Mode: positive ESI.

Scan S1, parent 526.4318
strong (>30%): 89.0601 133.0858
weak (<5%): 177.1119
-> Low-mass fragments fit 89.0601 C4H9O2+. Often a marker: 89.0601 (polyethylene glycol unit); isomers are possible. RT 7.0 min.

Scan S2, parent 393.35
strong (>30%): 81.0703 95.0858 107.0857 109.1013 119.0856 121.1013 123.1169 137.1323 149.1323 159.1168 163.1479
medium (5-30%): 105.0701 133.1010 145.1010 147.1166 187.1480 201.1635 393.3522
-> Low-mass fragments fit 163.1479 C12H19+, 159.1168 C12H15+, 149.1323 C11H17+, 137.1323 C10H17+, 123.1169 C9H15+, 119.0856 C9H11+, 109.1013 C8H13+, 107.0857 C8H11+, 105.0701 C8H9+, 95.0858 C7H11+, 81.0703 C6H9+. RT 7.0 min.

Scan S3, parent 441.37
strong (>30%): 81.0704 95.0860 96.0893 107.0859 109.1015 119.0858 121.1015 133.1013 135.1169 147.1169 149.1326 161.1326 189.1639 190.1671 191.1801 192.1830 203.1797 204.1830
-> Low-mass fragments fit 161.1326 C12H17+, 149.1326 C11H17+, 119.0858 C9H11+, 109.1015 C8H13+, 107.0859 C8H11+, 95.0860 C7H11+, 81.0704 C6H9+. RT 7.0 min.

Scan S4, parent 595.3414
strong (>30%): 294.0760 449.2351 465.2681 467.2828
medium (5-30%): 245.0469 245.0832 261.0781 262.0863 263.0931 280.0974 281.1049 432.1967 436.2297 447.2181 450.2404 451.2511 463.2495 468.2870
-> No annotation. RT 7.0 min.

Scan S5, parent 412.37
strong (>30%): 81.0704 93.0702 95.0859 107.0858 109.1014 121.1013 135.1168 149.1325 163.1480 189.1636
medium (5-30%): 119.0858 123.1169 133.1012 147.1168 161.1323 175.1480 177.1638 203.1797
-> Low-mass fragments fit 163.1480 C12H19+, 161.1323 C12H17+, 149.1325 C11H17+, 123.1169 C9H15+, 119.0858 C9H11+, 109.1014 C8H13+, 107.0858 C8H11+, 95.0859 C7H11+, 93.0702 C7H9+, 81.0704 C6H9+. RT 7.0 min.

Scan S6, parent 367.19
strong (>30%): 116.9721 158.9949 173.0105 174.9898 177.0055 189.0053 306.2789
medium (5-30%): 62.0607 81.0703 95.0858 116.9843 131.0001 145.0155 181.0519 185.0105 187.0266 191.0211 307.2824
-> Low-mass fragments fit 95.0858 C7H11+, 81.0703 C6H9+, 62.0607 C2H8NO+. RT 7.1 min.

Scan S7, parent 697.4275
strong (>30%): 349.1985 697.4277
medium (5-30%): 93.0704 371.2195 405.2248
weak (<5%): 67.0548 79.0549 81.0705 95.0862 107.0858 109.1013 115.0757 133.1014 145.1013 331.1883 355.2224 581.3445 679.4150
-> Low-mass fragments fit 107.0858 C8H11+, 95.0862 C7H11+, 93.0704 C7H9+, 81.0705 C6H9+. RT 7.1 min.

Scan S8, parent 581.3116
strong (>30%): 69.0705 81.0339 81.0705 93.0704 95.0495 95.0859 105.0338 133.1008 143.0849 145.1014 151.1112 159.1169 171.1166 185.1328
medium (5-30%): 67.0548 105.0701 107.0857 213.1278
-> Low-mass fragments fit 171.1166 C13H15+, 159.1169 C12H15+, 107.0857 C8H11+, 105.0701 C8H9+, 95.0859 C7H11+, 95.0495 C6H7O+, 93.0704 C7H9+, 81.0705 C6H9+, 81.0339 C5H5O+, 69.0705 C5H9+, 67.0548 C5H7+. RT 7.1 min.

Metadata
Sample origin: Euphorbiaceae
Instrument: Q-Exactive Plus
Preparation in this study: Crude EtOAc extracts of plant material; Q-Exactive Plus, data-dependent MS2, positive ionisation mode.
Method: Q-Exactive Plus, ddMS2, positive mode
Material: plant crude extract
Setting: New Caledonia
Extract: ethyl acetate
Project: New Caledonian Euphorbiaceae part1
